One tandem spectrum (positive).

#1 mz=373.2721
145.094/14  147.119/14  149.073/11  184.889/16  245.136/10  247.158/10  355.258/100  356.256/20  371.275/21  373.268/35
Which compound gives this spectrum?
Ion formula probably C24H37O3+. Possibly formed in the source. RT = 758 s

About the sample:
Source: Mus musculus
Mass spectrometer: maXis
Preparation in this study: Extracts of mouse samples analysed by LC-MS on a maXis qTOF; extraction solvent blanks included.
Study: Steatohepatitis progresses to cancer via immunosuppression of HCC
